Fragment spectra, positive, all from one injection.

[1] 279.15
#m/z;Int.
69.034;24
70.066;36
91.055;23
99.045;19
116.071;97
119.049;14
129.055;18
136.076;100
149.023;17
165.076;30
Fragments with one fitting formula: 116.071 C5H10NO2+, 91.055 C7H7+. Often a marker: 91.055 (benzyl or tropylium); isomers are possible. RT 64 s.

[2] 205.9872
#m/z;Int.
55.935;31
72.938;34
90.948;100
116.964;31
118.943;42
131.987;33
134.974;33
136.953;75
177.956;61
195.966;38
Reads as inorganic or metal-containing ion. RT 52 s.

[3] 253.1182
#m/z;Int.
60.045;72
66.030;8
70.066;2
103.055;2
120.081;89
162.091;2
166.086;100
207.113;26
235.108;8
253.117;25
Fragments with one fitting formula: 120.081 C8H10N+. Often a marker: 120.081 (phenylalanine immonium); isomers are possible. RT 55 s.

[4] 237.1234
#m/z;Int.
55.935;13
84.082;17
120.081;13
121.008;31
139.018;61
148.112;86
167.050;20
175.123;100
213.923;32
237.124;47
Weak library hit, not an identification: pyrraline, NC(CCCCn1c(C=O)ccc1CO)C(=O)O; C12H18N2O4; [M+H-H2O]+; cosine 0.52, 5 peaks. Fragments with one fitting formula: 148.112 C10H14N+, 120.081 C8H10N+. RT 62 s.

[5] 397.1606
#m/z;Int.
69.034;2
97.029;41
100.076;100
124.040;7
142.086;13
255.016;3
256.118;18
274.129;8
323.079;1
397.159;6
Fragments with one fitting formula: 142.086 C7H12NO2+, 124.040 C6H6NO2+, 100.076 C5H10NO+, 97.029 C5H5O2+. RT 62 s.

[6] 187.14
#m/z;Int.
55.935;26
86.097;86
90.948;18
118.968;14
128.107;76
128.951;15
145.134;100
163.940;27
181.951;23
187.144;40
No annotation. RT 68 s.

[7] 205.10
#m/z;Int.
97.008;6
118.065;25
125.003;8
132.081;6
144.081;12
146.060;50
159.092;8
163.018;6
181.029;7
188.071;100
No annotation. RT 57 s.

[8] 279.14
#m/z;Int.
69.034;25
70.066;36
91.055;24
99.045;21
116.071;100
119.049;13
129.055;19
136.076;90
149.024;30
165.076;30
Fragments with one fitting formula: 99.045 C5H7O2+, 91.055 C7H7+. Often a marker: 91.055 (benzyl or tropylium); isomers are possible. RT 67 s.

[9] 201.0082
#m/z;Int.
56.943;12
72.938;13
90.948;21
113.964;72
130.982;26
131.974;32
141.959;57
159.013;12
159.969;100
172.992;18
Reads as inorganic or metal-containing ion. RT 56 s.

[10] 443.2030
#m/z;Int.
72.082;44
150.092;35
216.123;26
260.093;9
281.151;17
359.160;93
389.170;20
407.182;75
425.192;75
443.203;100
Fragments with one fitting formula: 150.092 C9H12NO+. RT 51 s.

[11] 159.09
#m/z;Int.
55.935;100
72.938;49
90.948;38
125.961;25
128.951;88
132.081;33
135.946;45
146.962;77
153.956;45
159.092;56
Reads as inorganic or metal-containing ion. RT 61 s.

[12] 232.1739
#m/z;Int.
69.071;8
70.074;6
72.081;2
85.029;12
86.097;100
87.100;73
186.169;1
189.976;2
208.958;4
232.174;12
[M+H]+ of C11H22N2O3; a weak lead is H-Ile-Val-OH, CCC(C)C(N)C(=O)NC(C(=O)O)C(C)C or something close to it. Likely class: Carboxylic acids and derivatives. The selected precursor is its M+1 isotope peak. RT 58 s.

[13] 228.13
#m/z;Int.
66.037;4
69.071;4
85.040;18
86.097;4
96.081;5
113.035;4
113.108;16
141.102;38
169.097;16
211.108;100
Fragments with one fitting formula: 113.108 C6H13N2+. RT 53 s.

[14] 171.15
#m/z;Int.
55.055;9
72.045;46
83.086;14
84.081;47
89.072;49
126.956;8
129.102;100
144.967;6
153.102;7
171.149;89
Fragments with one fitting formula: 129.102 C6H13N2O+, 89.072 C3H9N2O+, 84.081 C5H10N+. Often a marker: 84.081 (lysine or pipecolate immonium); isomers are possible. RT 54 s.

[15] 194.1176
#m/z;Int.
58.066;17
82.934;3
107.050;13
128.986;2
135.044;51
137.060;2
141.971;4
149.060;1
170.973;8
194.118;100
Fragments with one fitting formula: 107.050 C7H7O+. RT 56 s.

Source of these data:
Organism or sample type: Cladosporium cladosporioides
MS platform: Q Exactive Plus
Preparation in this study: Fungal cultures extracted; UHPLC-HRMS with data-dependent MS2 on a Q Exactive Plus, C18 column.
Method: UHPLC-HRMS ddMS2 C18 Q Exactive Plus
Dataset: environmental fungi dataset 01
